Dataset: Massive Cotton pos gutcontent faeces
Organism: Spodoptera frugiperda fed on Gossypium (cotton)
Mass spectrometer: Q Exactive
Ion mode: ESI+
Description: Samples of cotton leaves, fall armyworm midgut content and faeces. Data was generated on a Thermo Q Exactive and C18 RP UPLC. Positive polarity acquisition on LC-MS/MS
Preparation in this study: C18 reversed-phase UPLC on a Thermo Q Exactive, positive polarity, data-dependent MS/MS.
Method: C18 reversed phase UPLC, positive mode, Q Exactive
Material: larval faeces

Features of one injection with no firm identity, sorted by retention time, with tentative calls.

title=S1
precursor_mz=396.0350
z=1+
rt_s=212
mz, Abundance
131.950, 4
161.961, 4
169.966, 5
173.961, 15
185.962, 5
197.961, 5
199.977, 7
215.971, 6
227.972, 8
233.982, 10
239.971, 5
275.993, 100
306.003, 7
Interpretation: Likely inorganic or metal-containing ion. Confidence 0.80.

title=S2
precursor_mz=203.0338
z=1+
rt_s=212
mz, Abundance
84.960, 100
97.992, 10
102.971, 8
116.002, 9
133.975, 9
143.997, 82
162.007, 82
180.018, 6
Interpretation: Likely calcium adduct ion: CaC5H11N2O4+. Confidence 0.66.

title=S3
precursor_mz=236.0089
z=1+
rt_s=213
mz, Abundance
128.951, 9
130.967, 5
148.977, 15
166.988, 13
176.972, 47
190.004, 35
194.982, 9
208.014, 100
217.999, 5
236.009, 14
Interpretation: Likely inorganic or metal-containing ion. Confidence 0.80.

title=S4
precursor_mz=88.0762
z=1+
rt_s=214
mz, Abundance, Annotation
56.966, 9, 
58.066, 16, C3H8N+
59.050, 10, C3H7O+
60.045, 16, C2H6NO+
70.066, 95, C4H8N+
71.013, 6, 
71.050, 8, C4H7O+
88.076, 100, C4H10NO+ precursor
Interpretation: Likely formula C4H9NO ([M+H]+, ion C4H10NO+). Confidence 0.79.
Candidates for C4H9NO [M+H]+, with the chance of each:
- 2-methylazetidin-2-ol, CC1(O)CCN1 (0.07)
- 3-aminobut-3-en-2-ol, C=C(N)C(C)O (0.05)
- 1-imino-2-methylpropan-2-ol, CC(C)(O)C=N (0.03)
- other (0.85)

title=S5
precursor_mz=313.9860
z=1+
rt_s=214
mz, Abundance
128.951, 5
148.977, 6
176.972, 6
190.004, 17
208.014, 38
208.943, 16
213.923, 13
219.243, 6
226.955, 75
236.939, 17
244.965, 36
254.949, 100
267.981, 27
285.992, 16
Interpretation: Likely inorganic or metal-containing ion. Confidence 0.80.

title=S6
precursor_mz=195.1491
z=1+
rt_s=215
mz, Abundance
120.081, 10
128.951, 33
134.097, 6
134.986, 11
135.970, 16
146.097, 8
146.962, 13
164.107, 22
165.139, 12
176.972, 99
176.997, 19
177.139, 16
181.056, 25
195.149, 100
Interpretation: Ion formula probably C11H19N2O+. A better scan would help confirm this. Some main peaks are unassigned, so the spectrum may be mixed.

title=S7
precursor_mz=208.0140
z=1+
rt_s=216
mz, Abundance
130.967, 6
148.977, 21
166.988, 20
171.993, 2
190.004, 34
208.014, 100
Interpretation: Likely inorganic or metal-containing ion. Confidence 0.80.

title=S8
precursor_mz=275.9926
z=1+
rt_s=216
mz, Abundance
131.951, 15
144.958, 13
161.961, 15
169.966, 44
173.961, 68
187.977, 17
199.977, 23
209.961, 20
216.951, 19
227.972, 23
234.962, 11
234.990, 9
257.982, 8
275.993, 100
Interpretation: Likely inorganic or metal-containing ion. Confidence 0.80.

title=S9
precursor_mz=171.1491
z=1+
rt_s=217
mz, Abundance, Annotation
72.045, 24, C3H6NO+
83.086, 9, C6H11+
89.071, 47, C3H9N2O+
93.071, 3, C7H9+
113.108, 9, C6H13N2+
126.023, 3, 
126.956, 4, 
129.979, 10, 
130.017, 4, 
148.027, 18, 
171.149, 100, C9H19N2O+ precursor
Interpretation: [M+H]+ of C9H18N2O; a weak lead is 3-Cyclohexyl-1,1-dimethylurea, CN(C)C(=O)NC1CCCCC1 or something close to it. Confidence 0.54.
Candidates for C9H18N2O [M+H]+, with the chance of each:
- 3-Cyclohexyl-1,1-dimethylurea, CN(C)C(=O)NC1CCCCC1 (0.31)
- other (0.69)

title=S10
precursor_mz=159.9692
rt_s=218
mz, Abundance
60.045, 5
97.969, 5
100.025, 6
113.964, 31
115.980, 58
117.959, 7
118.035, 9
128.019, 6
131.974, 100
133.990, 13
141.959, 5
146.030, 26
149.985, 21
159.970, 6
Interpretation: Likely inorganic or metal-containing ion. Confidence 0.80.

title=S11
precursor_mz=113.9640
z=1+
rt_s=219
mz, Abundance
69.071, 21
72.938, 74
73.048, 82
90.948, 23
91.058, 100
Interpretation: Likely iron adduct ion: FeC2H4NO+. A better scan would help confirm this. Confidence 0.95.

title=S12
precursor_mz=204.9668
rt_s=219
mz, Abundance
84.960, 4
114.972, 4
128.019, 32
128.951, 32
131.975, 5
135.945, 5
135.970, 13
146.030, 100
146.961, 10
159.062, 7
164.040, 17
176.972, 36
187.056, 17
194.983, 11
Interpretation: Likely inorganic or metal-containing ion. Confidence 0.80.

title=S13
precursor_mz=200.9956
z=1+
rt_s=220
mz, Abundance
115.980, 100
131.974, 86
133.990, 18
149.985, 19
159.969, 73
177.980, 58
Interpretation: Likely inorganic or metal-containing ion. Confidence 0.80.

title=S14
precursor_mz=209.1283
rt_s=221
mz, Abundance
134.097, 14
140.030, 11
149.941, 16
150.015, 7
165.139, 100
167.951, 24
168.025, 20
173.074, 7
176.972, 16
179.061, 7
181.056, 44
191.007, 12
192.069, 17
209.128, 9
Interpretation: Ion formula probably C11H17N2O2+.

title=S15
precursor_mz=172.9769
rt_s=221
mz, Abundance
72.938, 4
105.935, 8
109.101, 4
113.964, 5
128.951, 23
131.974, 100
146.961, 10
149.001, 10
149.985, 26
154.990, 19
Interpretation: Likely inorganic or metal-containing ion. Confidence 0.80.

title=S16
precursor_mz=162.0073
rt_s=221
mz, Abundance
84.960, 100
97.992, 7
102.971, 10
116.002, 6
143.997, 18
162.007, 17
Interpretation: Likely inorganic or metal-containing ion. Confidence 0.80.

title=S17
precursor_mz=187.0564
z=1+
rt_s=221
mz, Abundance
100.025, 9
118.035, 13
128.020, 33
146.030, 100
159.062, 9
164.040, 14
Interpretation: Likely magnesium adduct ion: MgC5H11N2O4+. Confidence 0.79.

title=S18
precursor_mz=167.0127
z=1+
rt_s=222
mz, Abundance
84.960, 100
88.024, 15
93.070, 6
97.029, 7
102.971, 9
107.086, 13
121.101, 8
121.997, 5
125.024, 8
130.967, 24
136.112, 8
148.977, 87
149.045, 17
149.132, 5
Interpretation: Likely inorganic or metal-containing ion. A better scan would help confirm this. Confidence 0.78.

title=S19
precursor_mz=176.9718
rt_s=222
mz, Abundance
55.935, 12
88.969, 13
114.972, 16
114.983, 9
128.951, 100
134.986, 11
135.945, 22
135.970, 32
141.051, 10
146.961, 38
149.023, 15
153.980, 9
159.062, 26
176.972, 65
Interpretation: Likely inorganic or metal-containing ion. Confidence 0.65.

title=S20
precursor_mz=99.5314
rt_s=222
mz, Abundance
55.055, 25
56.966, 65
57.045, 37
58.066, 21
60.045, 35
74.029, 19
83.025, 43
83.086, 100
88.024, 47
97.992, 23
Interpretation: Formula: undetermined. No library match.

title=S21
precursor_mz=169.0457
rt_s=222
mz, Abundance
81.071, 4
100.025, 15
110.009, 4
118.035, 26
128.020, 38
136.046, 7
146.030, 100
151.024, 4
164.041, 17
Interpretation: Likely magnesium adduct ion: MgC5H9N2O3+. Confidence 0.85.

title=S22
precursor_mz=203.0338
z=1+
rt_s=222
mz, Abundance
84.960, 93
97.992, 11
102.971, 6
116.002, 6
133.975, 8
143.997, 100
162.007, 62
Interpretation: Likely calcium adduct ion: CaC5H11N2O4+. Confidence 0.66.

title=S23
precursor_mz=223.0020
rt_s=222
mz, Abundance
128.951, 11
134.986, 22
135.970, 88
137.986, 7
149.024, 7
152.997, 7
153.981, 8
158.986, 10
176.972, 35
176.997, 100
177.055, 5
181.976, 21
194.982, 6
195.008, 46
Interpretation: Likely inorganic or metal-containing ion. Confidence 0.80.

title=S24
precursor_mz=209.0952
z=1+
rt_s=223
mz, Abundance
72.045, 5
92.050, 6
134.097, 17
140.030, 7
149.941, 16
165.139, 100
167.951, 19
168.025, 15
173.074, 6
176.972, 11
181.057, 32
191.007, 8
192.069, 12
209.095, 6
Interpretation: Precursor loses NH3 to 192.069. Small ions: 134.097 C9H12N+. Formula: undetermined. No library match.

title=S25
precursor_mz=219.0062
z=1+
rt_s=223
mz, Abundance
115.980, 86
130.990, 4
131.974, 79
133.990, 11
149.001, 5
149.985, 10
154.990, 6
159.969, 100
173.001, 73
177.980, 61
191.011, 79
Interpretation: Likely inorganic or metal-containing ion. Confidence 0.80.

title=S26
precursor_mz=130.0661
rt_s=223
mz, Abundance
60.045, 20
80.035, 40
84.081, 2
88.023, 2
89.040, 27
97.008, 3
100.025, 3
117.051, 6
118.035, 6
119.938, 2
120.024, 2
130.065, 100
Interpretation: Formula: undetermined. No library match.

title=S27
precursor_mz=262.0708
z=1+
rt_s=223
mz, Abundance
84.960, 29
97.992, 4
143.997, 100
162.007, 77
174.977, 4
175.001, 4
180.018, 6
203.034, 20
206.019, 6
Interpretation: Likely calcium adduct ion: CaC7H16N3O5+. Confidence 0.53.

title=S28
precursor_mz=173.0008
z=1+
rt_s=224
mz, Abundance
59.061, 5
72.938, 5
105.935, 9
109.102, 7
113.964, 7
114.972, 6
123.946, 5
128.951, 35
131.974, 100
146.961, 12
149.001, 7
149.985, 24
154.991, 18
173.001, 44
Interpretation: Likely inorganic or metal-containing ion. Confidence 0.80.

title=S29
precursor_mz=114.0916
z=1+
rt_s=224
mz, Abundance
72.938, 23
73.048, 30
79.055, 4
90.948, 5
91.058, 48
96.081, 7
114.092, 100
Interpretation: Ion formula C6H12NO+; adduct and structure open. A better scan would help confirm this. Some main peaks are unassigned, so the spectrum may be mixed.
